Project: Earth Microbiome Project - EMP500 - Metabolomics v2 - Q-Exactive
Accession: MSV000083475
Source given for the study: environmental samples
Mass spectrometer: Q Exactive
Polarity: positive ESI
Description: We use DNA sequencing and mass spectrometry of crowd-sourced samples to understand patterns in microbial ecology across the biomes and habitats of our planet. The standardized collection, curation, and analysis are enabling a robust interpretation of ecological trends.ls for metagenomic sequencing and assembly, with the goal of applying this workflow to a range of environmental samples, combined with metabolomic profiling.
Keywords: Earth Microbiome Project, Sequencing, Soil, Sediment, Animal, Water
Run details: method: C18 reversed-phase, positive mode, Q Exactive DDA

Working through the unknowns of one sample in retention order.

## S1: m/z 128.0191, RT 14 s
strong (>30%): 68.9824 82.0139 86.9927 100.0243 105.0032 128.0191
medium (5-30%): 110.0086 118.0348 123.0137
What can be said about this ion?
Likely magnesium adduct ion: MgC3H6NO3+. (p = 0.73)

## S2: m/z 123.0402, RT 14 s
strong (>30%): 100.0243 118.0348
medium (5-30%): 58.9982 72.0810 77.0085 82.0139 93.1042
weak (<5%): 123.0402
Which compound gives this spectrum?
Likely magnesium adduct ion: MgC4H7N2O+. (p = 0.90)

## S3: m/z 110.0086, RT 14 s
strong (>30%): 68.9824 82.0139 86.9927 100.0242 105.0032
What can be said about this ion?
Likely magnesium adduct ion: MgC3H4NO2+. (p = 0.97)

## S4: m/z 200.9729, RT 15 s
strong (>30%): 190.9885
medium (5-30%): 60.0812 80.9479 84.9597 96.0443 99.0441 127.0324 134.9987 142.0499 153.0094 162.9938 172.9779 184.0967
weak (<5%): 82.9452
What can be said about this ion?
Likely calcium adduct ion: CaC8H3NO3+. A better scan would help confirm this. (p = 0.91)

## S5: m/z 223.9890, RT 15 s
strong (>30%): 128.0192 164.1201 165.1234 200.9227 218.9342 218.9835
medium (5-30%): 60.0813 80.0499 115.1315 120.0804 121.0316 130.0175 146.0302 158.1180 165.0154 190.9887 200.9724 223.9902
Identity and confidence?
Formula: undetermined. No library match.

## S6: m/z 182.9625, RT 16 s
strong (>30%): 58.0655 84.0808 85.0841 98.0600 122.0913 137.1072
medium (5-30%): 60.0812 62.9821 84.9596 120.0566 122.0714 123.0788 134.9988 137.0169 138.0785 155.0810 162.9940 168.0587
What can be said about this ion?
Formula: undetermined. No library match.

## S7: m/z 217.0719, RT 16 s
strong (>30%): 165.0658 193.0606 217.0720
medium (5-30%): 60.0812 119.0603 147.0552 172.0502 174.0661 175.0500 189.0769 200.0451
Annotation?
Ion formula probably C10H9N4O2+.

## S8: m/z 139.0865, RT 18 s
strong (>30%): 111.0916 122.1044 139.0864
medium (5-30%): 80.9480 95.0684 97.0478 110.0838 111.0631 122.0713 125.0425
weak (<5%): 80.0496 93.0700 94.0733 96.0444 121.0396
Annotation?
Likely formula C7H10N2O ([M+H]+, ion C7H11N2O+).

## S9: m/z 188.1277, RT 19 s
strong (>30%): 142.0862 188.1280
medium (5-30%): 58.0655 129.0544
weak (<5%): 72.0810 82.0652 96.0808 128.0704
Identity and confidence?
Likely formula C9H17NO3 ([M+H]+, ion C9H18NO3+). (p = 0.80).
Peaks:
- 188.1280 C9H18NO3+ (precursor)
- 142.0862 C7H12NO2+ (loss of C2H6O)
- 129.0544 C6H9O3+ (loss of C3H9N)
- 128.0704 C6H10NO2+ (loss of C3H8O)
- 96.0808 C6H10N+ (loss of C3H8O3)
- 82.0652 C5H8N+ (loss of C4H10O3)
- 72.0810 C4H10N+ (loss of C5H8O3)
- 58.0655 C3H8N+ (loss of C6H10O3)

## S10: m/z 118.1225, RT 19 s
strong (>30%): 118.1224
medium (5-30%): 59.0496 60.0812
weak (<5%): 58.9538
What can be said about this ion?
[M]+ of C6H16NO; best candidate, uncertain: 2-methylcholine, CC(O)C[N+](C)(C)C. Likely class: Organonitrogen compounds. (p = 0.65).
Chance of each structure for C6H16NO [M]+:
- 2-methylcholine, CC(O)C[N+](C)(C)C (65%)
- 3-hydroxypropyl(trimethyl)azanium, C[N+](C)(C)CCCO (7%)
- something else (28%)
Peaks:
- 118.1224 C6H16NO+ (precursor)
- 60.0812 C3H10N+ (loss of C3H6O)
- 59.0496 C3H7O+ (loss of C3H9N)

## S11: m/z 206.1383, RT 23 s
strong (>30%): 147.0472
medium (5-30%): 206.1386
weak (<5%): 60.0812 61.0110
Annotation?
Ion formula C9H20NO4+; adduct and structure open. A better scan would help confirm this. Much of the strong signal is not assigned to this ion.

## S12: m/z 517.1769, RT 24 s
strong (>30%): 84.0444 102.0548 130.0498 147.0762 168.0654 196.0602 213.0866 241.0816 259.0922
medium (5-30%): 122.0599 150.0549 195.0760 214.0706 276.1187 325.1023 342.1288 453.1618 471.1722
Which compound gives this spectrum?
Ion formula probably C20H29N4O12+. Likely class: Carboxylic acids and derivatives. (p = 0.80).
Peaks:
- 471.1722 C19H27N4O10+ (loss of CH2O2)
- 453.1618 C19H25N4O9+ (loss of CH2O2 + H2O)
- 342.1288 C14H20N3O7+ (loss of C6H9NO5)
- 325.1023 C14H17N2O7+ (loss of C6H12N2O5)
- 276.1187 C10H18N3O6+
- 259.0922 C10H15N2O6+
- 241.0816 C10H13N2O5+
- 214.0706 C9H12NO5+
- 213.0866 C9H13N2O4+
- 196.0602 C9H10NO4+
- 195.0760 C9H11N2O3+
- 168.0654 C8H10NO3+
- 150.0549 C8H8NO2+
- 147.0762 C5H11N2O3+
- 130.0498 C5H8NO3+
- 122.0599 C7H8NO+
- 102.0548 C4H8NO2+
- 84.0444 C4H6NO+

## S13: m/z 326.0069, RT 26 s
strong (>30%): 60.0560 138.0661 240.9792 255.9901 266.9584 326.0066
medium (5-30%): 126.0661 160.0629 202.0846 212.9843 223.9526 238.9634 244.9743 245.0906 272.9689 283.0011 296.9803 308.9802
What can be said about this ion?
Precursor loses NH3 to 308.9802, HNCO to 283.0011. Ranked ion formulas (unconfirmed): C11H8N3O7S+ (score 0.81, explains 84%). If right, neutral C11H7N3O7S, [M+H]+. Assuming C11H8N3O7S+: main product ions: 283.0011 C10H7N2O6S+, 255.9901 C9H6NO6S+, 244.9743 C8H5O7S+, 240.9792 C9H5O6S+, 212.9843 C8H5O5S+. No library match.

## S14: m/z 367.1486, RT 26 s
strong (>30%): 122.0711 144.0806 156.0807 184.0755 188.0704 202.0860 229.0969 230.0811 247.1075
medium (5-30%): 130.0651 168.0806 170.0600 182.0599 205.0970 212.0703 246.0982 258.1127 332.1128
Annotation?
Small ions: 156.0807 C11H10N+, 144.0806 C10H10N+, 130.0651 C9H8N+, 122.0711 C6H8N3+. Possible markers: 130.0651 (indole methylene). Ranked ion formulas (unconfirmed): C17H23N2O7+ (score 0.44, explains 85%); C16H20N6NaO3+ (score 0.30, explains 95%). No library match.

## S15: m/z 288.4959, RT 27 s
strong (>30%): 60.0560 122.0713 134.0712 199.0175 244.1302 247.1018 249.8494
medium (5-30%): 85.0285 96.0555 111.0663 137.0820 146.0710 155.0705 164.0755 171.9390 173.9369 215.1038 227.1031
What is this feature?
Small ions: 85.0285 C4H5O2+. Formula: undetermined. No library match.

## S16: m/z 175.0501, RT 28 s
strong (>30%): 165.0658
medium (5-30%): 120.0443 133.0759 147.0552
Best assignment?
Ion formula probably C9H7N2O2+. Much of the strong signal is not assigned to this ion.

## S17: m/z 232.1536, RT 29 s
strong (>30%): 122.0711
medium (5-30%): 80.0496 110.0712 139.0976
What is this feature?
Ion formula probably C11H22NO4+. A better scan would help confirm this.

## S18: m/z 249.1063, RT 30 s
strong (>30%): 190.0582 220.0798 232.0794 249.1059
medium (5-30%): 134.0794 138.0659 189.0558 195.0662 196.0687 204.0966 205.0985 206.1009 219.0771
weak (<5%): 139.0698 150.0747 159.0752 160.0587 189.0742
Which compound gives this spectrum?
Precursor loses NH3 to 232.0794, HNCO to 206.1009. Small ions: 138.0659 C6H8N3O+. Formula: undetermined. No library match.

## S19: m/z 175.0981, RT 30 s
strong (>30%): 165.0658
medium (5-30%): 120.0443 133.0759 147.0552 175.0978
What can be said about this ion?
Ion formula probably C9H11N4+. May be an in-source fragment. Much of the strong signal is not assigned to this ion.

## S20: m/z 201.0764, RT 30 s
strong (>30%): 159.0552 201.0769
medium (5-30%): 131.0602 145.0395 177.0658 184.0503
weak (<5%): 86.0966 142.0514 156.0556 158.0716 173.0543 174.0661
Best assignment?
Ion formula probably C10H9N4O+. (p = 0.66).
Peaks:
- 201.0769 C10H9N4O+ (precursor)
- 184.0503 C10H6N3O+ (loss of NH3)
- 174.0661 C9H8N3O+ (loss of HCN)
- 159.0552 C9H7N2O+ (loss of CH2N2)
- 158.0716 C9H8N3+ (loss of HNCO)
- 156.0556 C9H6N3+ (loss of CH3NO)
- 145.0395 C8H5N2O+ (loss of C2H4N2)
- 131.0602 C8H7N2+ (loss of C2H2N2O)

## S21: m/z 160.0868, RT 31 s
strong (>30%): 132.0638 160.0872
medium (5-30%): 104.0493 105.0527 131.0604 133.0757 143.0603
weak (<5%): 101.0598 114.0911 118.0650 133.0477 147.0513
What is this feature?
Likely formula C9H9N3 ([M+H]+, ion C9H10N3+).

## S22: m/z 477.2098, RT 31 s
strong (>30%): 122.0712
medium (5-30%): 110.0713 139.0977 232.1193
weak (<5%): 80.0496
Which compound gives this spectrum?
Small ions: 139.0977 C6H11N4+, 122.0712 C6H8N3+, 110.0713 C5H8N3+. Formula: undetermined. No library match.

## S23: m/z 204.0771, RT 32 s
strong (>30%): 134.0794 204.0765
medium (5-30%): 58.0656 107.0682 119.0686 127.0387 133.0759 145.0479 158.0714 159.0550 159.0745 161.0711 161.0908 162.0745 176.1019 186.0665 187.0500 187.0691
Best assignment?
Ion formula probably C10H10N3O2+. This ion alone may not settle the call.

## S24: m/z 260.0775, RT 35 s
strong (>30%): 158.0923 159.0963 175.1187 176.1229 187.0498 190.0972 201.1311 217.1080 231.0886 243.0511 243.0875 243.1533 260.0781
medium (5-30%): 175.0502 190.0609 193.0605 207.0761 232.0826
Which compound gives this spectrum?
Precursor loses NH3 to 243.0511, CO to 232.0826. Small ions: 158.0923 C6H12N3O2+. Formula: undetermined. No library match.

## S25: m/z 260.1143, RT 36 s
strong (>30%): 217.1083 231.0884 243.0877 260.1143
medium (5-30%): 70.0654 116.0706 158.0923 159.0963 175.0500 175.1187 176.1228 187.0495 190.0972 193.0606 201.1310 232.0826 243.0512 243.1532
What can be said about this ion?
Ion formula probably C12H14N5O2+.
